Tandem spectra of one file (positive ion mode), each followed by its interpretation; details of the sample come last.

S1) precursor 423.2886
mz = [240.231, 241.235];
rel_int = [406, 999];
Tentative composition C20H43N2O5S+. Some main peaks are unassigned, so the spectrum may be mixed. Elutes at 7.5 min.

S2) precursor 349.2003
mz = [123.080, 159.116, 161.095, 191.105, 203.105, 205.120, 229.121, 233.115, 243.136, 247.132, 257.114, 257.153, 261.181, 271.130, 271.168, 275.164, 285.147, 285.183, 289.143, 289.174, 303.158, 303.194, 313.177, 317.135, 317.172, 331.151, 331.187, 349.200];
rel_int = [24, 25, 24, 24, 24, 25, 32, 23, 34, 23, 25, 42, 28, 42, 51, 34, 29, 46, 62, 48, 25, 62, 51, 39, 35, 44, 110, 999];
ion = ["C8H11O+", "C12H15+", "C11H13O+", "", "C13H15O2+", "C13H17O2+", "C15H17O2+", "C14H17O3+", "C16H19O2+", "C15H19O3+", "", "C17H21O2+", "", "", "C18H23O2+", "", "C18H21O3+", "C19H25O2+", "C17H21O4+", "", "C18H23O4+", "C19H27O3+", "", "", "C19H25O4+", "", "", "precursor"]
The ion is C20H29O5+. Confidence 0.99. Elutes at 7.4 min.

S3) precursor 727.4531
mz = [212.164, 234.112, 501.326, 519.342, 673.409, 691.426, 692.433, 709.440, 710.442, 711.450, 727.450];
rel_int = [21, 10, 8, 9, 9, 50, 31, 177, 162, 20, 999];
ion = ["C12H22NO2+", "C13H16NO3+", "", "C29H47N2O6+", "", "C41H59N2O7+", "", "C41H61N2O8+", "", "", "precursor"]
C41H63N2O9+; most likely C41H62N2O9 as [M+H]+. No structure assigned. Confidence 0.76. Elutes at 7.3 min.

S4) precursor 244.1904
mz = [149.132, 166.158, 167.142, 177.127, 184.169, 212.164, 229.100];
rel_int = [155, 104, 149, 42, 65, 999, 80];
ion = ["C11H17+", "C11H20N+", "C11H19O+", "C12H17O+", "C11H22NO+", "C12H22NO2+", ""]
C13H26NO3+; most likely C13H25NO3 as [M+H]+. No structure assigned. Confidence 0.87. Elutes at 7.3 min.

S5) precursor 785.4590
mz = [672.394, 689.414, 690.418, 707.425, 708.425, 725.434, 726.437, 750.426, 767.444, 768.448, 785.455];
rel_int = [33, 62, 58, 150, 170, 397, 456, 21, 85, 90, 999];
Precursor loses H2O to 767.444, C2H4O2 to 725.434. No confident formula. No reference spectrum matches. Elutes at 7.7 min.

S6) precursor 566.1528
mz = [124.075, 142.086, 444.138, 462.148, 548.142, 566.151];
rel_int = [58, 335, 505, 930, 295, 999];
Precursor loses H2O to 548.142. Small ions: 142.086 C7H12NO2+, 124.075 C7H10NO+. No confident formula. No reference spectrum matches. Elutes at 7.8 min.

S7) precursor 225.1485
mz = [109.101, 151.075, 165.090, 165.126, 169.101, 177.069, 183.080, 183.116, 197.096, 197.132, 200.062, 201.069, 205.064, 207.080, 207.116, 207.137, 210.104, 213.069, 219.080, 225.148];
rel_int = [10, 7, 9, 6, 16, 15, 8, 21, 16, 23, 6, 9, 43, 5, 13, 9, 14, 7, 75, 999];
The ion is C13H21O3+. A better scan would help confirm this. Elutes at 7.4 min.

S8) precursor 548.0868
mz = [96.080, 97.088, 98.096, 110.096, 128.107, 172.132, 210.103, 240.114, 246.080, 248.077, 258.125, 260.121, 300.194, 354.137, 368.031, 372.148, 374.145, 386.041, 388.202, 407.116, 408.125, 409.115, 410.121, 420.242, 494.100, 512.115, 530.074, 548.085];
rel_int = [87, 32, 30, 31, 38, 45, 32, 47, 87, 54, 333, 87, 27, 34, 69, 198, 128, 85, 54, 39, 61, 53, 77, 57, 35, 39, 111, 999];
Precursor loses H2O to 530.074. Small ions: 172.132 C9H18NO2+, 128.107 C7H14NO+, 110.096 C7H12N+, 98.096 C6H12N+, 96.080 C6H10N+. No confident formula. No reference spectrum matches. Elutes at 7.5 min.

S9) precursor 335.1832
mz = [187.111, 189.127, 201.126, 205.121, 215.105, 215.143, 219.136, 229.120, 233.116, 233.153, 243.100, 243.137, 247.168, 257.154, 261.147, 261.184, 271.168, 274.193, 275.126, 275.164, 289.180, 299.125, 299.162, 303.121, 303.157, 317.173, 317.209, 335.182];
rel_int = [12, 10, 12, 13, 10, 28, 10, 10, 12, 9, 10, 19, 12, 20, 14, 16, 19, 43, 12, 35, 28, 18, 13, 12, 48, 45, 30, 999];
Tentative composition C17H28NaO5+. This spectrum alone may not be enough to confirm it. Elutes at 7.6 min.

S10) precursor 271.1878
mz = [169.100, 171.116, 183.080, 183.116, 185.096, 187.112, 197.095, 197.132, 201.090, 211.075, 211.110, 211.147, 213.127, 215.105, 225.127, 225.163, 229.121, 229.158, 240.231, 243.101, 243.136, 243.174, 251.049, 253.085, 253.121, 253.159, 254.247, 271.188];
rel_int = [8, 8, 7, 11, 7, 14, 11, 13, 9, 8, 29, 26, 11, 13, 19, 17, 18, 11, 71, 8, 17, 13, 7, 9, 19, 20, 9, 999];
No confident formula. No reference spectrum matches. Elutes at 7.3 min.

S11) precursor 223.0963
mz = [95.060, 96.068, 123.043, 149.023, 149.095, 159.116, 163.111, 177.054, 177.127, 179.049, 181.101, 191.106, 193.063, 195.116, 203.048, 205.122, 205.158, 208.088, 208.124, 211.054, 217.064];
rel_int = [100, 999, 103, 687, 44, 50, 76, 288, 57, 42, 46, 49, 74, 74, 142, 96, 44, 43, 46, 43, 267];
The ion is C12H15O4+. Elutes at 7.8 min.

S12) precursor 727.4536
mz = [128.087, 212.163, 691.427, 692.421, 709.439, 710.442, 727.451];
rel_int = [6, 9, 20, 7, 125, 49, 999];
ion = ["", "C12H22NO2+", "C41H59N2O7+", "", "C41H61N2O8+", "", "precursor"]
C41H63N2O9+; most likely C41H62N2O9 as [M+H]+. No structure assigned. Confidence 0.76. Elutes at 7.7 min.

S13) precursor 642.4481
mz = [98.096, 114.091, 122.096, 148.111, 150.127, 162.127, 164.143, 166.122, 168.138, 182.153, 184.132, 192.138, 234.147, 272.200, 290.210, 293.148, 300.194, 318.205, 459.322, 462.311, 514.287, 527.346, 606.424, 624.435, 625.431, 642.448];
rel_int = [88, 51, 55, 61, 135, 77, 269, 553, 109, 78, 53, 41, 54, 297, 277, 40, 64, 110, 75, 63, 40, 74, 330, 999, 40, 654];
ion = ["C6H12N+", "C6H12NO+", "C8H12N+", "C10H14N+", "C10H16N+", "C11H16N+", "C11H18N+", "C10H16NO+", "C10H18NO+", "C11H20NO+", "C10H18NO2+", "C12H18NO+", "C14H20NO2+", "C18H26NO+", "C18H28NO2+", "C15H21N2O4+", "C19H26NO2+", "C19H28NO3+", "", "", "C28H40N3O6+", "C31H47N2O5+", "C37H56N3O4+", "C37H58N3O5+", "", "precursor"]
Tentative composition C37H60N3O6+. Confidence 0.80. Elutes at 7.5 min.

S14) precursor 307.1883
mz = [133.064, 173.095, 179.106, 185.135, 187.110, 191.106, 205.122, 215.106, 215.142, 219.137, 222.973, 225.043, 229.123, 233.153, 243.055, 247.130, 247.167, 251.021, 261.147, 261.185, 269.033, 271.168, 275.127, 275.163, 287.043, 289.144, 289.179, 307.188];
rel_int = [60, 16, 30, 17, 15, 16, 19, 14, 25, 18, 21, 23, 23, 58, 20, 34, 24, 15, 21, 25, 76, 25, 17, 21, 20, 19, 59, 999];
Precursor loses C2H4O2 to 247.167. No confident formula. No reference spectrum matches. Elutes at 7.8 min.

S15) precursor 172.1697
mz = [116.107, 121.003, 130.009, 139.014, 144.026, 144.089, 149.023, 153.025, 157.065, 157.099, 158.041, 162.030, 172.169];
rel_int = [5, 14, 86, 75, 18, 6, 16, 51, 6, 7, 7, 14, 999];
Tentative composition C10H22NO+. Elutes at 7.7 min.

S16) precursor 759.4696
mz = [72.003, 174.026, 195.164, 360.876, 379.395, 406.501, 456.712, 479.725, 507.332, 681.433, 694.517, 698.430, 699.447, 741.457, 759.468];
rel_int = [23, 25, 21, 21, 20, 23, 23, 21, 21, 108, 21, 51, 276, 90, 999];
Tentative composition C42H65N2O10+. What was isolated is the M+2 isotope of that ion. Elutes at 8.0 min.

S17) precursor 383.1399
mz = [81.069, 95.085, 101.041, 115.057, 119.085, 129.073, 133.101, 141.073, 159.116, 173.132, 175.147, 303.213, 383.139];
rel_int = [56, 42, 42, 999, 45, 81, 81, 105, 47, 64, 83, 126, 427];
Small ions: 173.132 C13H17+, 133.101 C10H13+, 81.069 C6H9+. No confident formula. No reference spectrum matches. Elutes at 7.3 min.

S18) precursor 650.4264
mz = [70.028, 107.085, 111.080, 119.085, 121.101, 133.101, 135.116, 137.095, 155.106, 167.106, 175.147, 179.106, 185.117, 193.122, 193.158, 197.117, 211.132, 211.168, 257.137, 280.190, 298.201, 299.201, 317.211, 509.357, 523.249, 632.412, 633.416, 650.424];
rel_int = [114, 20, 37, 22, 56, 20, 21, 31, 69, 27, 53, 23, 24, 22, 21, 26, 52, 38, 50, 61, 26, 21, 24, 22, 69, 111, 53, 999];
ion = ["C3H4NO+", "C8H11+", "C7H11O+", "C9H11+", "C9H13+", "C10H13+", "C10H15+", "C9H13O+", "C9H15O2+", "C10H15O2+", "C13H19+", "C11H15O2+", "C10H17O3+", "C12H17O2+", "C13H21O+", "C11H17O3+", "C12H19O3+", "C13H23O2+", "C13H21O5+", "C16H26NO3+", "C16H28NO4+", "", "C23H27N+•", "", "", "C36H58NO8+", "", "precursor"]
Tentative composition C36H60NO9+. Confidence 0.61. Elutes at 7.3 min.

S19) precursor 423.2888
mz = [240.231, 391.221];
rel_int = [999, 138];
ion = ["C15H30NO+", ""]
Likely CCCCCCCCCCCC(=O)NCCC[N+](C)(C)CC(O)CS(=O)(=O)[O-] or a close isomer (C20H42N2O5S, [M+H]+). Likely class: Fatty Acyls. Confidence 0.73. Elutes at 7.5 min.
Possible structures for C20H42N2O5S [M+H]+ (probability): 0.73 CCCCCCCCCCCC(=O)NCCC[N+](C)(C)CC(O)CS(=O)(=O)[O-] | 0.27 none of these

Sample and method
Source given for the study: environmental samples
MS platform: LTQ Orbitrap Elite
Extract: PPL solid-phase extraction
Method: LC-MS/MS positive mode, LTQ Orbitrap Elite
Latitude and longitude as deposited: 32.87 N, 117.26 W
Setting: pier ocean water
Material: seawater or river water
Project: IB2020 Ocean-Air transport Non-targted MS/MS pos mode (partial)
